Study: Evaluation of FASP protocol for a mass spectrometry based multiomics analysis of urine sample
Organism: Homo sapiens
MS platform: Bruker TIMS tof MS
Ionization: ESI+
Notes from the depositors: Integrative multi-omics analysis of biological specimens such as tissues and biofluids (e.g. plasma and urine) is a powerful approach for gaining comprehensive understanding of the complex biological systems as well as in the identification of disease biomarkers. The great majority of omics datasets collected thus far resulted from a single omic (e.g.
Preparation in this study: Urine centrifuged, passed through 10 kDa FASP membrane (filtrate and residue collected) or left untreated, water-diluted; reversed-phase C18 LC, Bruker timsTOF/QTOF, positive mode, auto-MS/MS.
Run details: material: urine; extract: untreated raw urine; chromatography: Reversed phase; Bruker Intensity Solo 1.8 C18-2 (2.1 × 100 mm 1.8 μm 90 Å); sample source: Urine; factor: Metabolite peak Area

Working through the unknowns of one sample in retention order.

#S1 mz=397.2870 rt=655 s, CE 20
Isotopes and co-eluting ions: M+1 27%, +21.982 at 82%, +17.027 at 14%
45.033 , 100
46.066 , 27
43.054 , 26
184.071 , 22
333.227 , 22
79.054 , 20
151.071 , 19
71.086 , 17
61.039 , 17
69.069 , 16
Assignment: Low-mass fragments fit 71.086 C5H11+, 69.069 C5H9+, 46.066 C2H8N+, 45.033 C2H5O+, 43.054 C3H7+. No formula scored well. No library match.

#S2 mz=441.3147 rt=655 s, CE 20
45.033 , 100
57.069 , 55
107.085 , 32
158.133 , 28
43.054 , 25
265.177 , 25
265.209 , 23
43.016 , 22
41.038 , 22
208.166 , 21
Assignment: Low-mass fragments fit 57.069 C4H9+, 45.033 C2H5O+, 43.054 C3H7+, 43.016 C2H3O+, 41.038 C3H5+. No formula scored well. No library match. The spectrum may be mixed.

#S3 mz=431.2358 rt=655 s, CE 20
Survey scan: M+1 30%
255.207 , 100 C19H27+
431.236 , 56 precursor
145.099 , 33 C11H13+
256.210 , 26
159.115 , 20 C12H15+
147.113 , 17
161.131 , 16 C12H17+
119.083 , 14 C9H11+
105.068 , 11 C8H9+
131.083 , 9 C10H11+
Assignment: Likely Androsterone glucuronide, CC12CCC3C(CCC4CC(OC5OC(C(=O)O)C(O)C(O)C5O)CCC43C)C1CCC2=O or a close isomer (C25H38O8, [M+H-2H2O]+). Likely class: Steroids and steroid derivatives. Estimated probability 0.80.
Structure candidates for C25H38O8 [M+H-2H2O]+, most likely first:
  Androsterone glucuronide, CC12CCC3C(CCC4CC(OC5OC(C(=O)O)C(O)C(O)C5O)CCC43C)C1CCC2=O: 80%
  5alpha-dihydrotestosterone 17-O-(beta-glucuronate), CC12CCC(=O)CC1CCC1C2CCC2(C)C(OC3OC(C(=O)O)C(O)C(O)C3O)CCC12: 6%
  none of these: 14%

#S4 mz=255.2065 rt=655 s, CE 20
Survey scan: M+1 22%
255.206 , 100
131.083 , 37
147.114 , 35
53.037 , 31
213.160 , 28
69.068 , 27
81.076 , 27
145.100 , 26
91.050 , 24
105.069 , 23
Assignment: Losses from the precursor: C3H6 to 213.160. Low-mass fragments fit 69.068 C5H9+. No formula scored well. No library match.

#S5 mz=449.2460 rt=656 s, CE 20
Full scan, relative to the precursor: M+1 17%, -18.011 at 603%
255.207 , 100 C19H27+
273.216 , 34
431.236 , 31 C25H35O6+ loss of H2O
159.114 , 30 C12H15+
256.210 , 25
147.114 , 21 C11H15+
145.097 , 17
199.144 , 16
121.102 , 13 C9H13+
131.079 , 12
Assignment: [M+H-H2O]+ of C25H38O8; a weak lead is Androsterone glucuronide, CC12CCC3C(CCC4CC(OC5OC(C(=O)O)C(O)C(O)C5O)CCC43C)C1CCC2=O or something close to it. This scan alone may not settle the call. Estimated probability 0.52.
Structure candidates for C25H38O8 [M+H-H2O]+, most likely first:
  Androsterone glucuronide, CC12CCC3C(CCC4CC(OC5OC(C(=O)O)C(O)C(O)C5O)CCC43C)C1CCC2=O: 52%
  CC12CCC3C(CCC4CC(OC(=O)C(O)C(O)C(O)C(O)C=O)CCC43C)C1CCC2=O: 4%
  5alpha-dihydrotestosterone 17-O-(beta-glucuronate), CC12CCC(=O)CC1CCC1C2CCC2(C)C(OC3OC(C(=O)O)C(O)C(O)C3O)CCC12: 4%
  none of these: 40%

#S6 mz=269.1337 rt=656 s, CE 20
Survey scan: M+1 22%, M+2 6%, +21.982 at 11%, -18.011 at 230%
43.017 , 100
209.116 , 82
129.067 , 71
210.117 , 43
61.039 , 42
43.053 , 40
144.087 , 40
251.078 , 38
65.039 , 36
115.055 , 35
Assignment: Ion formula probably C14H21O5+. This scan alone may not settle the call.

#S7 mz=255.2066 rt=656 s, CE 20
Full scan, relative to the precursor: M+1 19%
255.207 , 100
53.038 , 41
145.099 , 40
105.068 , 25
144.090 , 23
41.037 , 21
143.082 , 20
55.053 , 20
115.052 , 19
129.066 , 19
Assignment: Ion formula probably C19H27+. Another ion of the same compound would help confirm this.

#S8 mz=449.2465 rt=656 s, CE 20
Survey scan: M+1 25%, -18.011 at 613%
255.207 , 100 C19H27+
199.144 , 43
159.114 , 43
173.131 , 35 C13H17+
273.219 , 29 C19H29O+
131.083 , 27 C10H11+
215.175 , 21
147.114 , 21
67.052 , 20
431.236 , 17 C25H35O6+ loss of H2O
Assignment: [M+H-H2O]+ of C25H38O8; a weak lead is Androsterone glucuronide, CC12CCC3C(CCC4CC(OC5OC(C(=O)O)C(O)C(O)C5O)CCC43C)C1CCC2=O or something close to it. This scan alone may not settle the call. Estimated probability 0.50.
Structure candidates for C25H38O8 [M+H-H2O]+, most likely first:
  Androsterone glucuronide, CC12CCC3C(CCC4CC(OC5OC(C(=O)O)C(O)C(O)C5O)CCC43C)C1CCC2=O: 50%
  CC12CCC3C(CCC4CC(OC(=O)C(O)C(O)C(O)C(O)C=O)CCC43C)C1CCC2=O: 4%
  5alpha-dihydrotestosterone 17-O-(beta-glucuronate), CC12CCC(=O)CC1CCC1C2CCC2(C)C(OC3OC(C(=O)O)C(O)C(O)C3O)CCC12: 4%
  none of these: 42%

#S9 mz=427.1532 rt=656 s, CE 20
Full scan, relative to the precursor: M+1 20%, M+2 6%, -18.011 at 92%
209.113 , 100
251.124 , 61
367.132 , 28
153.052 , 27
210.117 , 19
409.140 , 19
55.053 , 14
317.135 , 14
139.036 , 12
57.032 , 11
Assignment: Ion formula probably C20H27O10+. This scan alone may not settle the call. Some main peaks are unassigned, so the spectrum may be mixed.

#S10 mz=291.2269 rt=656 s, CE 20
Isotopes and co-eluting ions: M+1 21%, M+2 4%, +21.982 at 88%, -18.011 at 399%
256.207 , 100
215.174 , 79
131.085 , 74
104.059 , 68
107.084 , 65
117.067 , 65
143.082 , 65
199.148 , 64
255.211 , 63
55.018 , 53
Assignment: Ion formula probably C19H31O2+. Another ion of the same compound would help confirm this. Some main peaks are unassigned, so the spectrum may be mixed.

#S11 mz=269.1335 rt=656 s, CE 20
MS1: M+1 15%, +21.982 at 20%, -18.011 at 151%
209.112 , 100
55.054 , 98 C4H7+
67.053 , 86 C5H7+
117.068 , 52 C9H9+
41.038 , 44 C3H5+
164.001 , 44
65.036 , 43
139.035 , 43
115.051 , 41
133.098 , 37
Assignment: Ion formula C14H21O5+; adduct and structure open. This scan alone may not settle the call. Estimated probability 0.91.

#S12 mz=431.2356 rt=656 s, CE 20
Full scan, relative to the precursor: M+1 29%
255.206 , 100 C19H27+
431.235 , 39
145.099 , 34 C11H13+
256.209 , 29
161.128 , 20
147.113 , 17
117.068 , 15 C9H9+
105.068 , 15 C8H9+
133.098 , 14
159.115 , 11 C12H15+
Assignment: Likely Androsterone glucuronide, CC12CCC3C(CCC4CC(OC5OC(C(=O)O)C(O)C(O)C5O)CCC43C)C1CCC2=O or a close isomer (C25H38O8, [M+H-2H2O]+). Likely class: Steroids and steroid derivatives. Estimated probability 0.80.
Structure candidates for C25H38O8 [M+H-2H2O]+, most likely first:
  Androsterone glucuronide, CC12CCC3C(CCC4CC(OC5OC(C(=O)O)C(O)C(O)C5O)CCC43C)C1CCC2=O: 80%
  5alpha-dihydrotestosterone 17-O-(beta-glucuronate), CC12CCC(=O)CC1CCC1C2CCC2(C)C(OC3OC(C(=O)O)C(O)C(O)C3O)CCC12: 6%
  none of these: 14%

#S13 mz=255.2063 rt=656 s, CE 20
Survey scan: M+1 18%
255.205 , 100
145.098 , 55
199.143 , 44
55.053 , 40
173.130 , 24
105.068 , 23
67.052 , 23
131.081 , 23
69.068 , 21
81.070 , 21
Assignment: Losses from the precursor: C4H8 to 199.143. Low-mass fragments fit 69.068 C5H9+, 55.053 C4H7+. Tentative formulas, best first: C14H27N2O2+, score 0.29. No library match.

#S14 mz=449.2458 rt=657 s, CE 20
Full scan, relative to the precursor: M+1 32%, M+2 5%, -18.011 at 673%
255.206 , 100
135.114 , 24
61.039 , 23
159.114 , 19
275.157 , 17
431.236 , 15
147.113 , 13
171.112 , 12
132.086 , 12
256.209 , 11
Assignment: Ion formula C25H37O7+; adduct and structure open. This scan alone may not settle the call. Some main peaks are unassigned, so the spectrum may be mixed.

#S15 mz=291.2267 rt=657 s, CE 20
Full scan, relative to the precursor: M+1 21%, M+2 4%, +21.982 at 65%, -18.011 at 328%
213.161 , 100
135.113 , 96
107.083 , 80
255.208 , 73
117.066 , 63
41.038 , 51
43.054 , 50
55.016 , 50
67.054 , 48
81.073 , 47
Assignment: Ion formula probably C19H31O2+. Another ion of the same compound would help confirm this.

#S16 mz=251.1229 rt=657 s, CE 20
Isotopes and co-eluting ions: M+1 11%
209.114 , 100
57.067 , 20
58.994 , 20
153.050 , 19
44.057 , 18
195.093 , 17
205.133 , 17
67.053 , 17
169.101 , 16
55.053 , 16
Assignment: Losses from the precursor: C2H2O to 209.114. Low-mass fragments fit 55.053 C4H7+. No formula scored well. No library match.

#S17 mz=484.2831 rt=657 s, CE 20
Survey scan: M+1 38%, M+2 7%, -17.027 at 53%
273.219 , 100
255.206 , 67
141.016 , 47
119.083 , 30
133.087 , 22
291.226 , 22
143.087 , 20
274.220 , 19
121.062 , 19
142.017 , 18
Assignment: Ion formula C25H42NO8+; adduct and structure open. This scan alone may not settle the call.

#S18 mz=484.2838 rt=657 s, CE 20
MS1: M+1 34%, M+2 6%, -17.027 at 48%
273.217 , 100
255.208 , 76 C19H27+
141.016 , 62 C6H5O4+
256.212 , 56
45.033 , 45 C2H5O+
274.222 , 32
291.224 , 28
173.130 , 24 C13H17+
99.024 , 19
134.106 , 19
Assignment: Ion formula C25H42NO8+; adduct and structure open. This scan alone may not settle the call. Estimated probability 0.95.

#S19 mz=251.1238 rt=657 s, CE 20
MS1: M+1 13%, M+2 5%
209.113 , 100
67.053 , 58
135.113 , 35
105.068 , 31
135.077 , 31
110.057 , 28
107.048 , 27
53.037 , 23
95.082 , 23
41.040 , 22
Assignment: Losses from the precursor: C2H2O to 209.113, C6H10O4 to 105.068. Low-mass fragments fit 41.040 C3H5+. No formula scored well. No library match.

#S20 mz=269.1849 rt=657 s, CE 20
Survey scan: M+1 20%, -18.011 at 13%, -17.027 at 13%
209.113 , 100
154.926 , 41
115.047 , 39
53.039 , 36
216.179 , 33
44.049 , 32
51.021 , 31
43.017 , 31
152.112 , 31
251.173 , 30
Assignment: Ion formula probably C19H25O+. This scan alone may not settle the call. Some main peaks are unassigned, so the spectrum may be mixed.

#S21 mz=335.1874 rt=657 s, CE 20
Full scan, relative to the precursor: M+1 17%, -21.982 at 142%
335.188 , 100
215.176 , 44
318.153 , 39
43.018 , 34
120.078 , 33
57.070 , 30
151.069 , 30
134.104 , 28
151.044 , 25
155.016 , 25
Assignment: Low-mass fragments fit 57.070 C4H9+, 43.018 C2H3O+. No formula scored well. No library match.

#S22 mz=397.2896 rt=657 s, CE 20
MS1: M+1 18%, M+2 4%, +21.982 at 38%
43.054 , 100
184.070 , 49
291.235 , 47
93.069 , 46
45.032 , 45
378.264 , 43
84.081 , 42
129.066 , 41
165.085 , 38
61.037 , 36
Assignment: Low-mass fragments fit 84.081 C5H10N+, 45.032 C2H5O+, 43.054 C3H7+. Commonly read as 84.081 (lysine or pipecolate immonium), though other structures fit. No formula scored well. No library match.

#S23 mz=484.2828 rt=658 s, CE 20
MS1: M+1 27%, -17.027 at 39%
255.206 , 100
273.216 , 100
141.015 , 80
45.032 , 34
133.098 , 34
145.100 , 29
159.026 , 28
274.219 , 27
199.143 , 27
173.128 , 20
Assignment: Ion formula probably C25H42NO8+. Some main peaks are unassigned, so the spectrum may be mixed.

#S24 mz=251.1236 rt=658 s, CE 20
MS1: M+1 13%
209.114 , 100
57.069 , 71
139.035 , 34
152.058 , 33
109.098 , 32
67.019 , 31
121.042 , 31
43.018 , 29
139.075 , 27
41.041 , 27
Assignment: Losses from the precursor: C2H2O to 209.114. Low-mass fragments fit 67.019 C4H3O+, 57.069 C4H9+, 43.018 C2H3O+. Tentative formulas, best first: C12H20NaO4+, score 0.08. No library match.

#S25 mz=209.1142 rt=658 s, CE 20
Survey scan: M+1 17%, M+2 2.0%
59.050 , 100 C3H7O+
41.037 , 80 C3H5+
46.974 , 75
57.033 , 75 C3H5O+
163.109 , 58
55.052 , 55
65.039 , 51 C5H5+
152.038 , 45
139.038 , 42 C7H7O3+ loss of C5H10
182.184 , 39
Assignment: Ion formula probably C12H17O3+. This scan alone may not settle the call. Estimated probability 0.73.

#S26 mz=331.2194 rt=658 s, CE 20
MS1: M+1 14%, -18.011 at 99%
331.219 , 100 precursor
105.068 , 61 C8H9+
187.143 , 60 C9H19N2O2+
57.070 , 54 C4H9+
103.052 , 51 C3H7N2O2+
107.085 , 45 C8H11+
205.129 , 43
95.085 , 39 C7H11+
181.103 , 35
67.055 , 34 C5H7+
Assignment: Ion formula probably C16H31N2O5+. Another ion of the same compound would help confirm this. Estimated probability 0.74.

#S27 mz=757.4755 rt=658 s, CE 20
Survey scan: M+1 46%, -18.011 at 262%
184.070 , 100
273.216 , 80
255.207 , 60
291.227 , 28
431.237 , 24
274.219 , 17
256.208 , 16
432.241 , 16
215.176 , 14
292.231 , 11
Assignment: No formula scored well. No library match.

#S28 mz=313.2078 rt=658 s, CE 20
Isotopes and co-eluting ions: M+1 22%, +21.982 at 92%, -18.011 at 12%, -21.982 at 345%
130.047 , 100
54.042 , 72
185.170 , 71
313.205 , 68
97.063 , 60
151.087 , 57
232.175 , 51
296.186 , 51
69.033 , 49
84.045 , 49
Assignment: Low-mass fragments fit 84.045 C4H6NO+. Commonly read as 84.045 (glutamate or glutamine fragment), though other structures fit. No formula scored well. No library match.

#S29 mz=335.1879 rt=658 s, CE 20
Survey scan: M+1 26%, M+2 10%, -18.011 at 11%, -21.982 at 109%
115.033 , 100
249.142 , 97 C13H22NaO3+ loss of C3H6N2O
67.053 , 94
120.079 , 84
133.098 , 81
175.144 , 79
191.114 , 77 C9H16N2NaO+
143.083 , 71
299.231 , 69
43.019 , 68 C2H3O+
Assignment: Ion formula probably C16H28N2NaO4+. Another ion of the same compound would help confirm this. Estimated probability 0.66.

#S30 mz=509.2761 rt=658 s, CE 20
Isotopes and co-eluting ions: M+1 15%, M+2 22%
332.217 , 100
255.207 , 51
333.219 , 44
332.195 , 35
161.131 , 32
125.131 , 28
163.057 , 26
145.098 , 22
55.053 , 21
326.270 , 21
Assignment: Low-mass fragments fit 125.131 C9H17+, 55.053 C4H7+. No formula scored well. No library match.
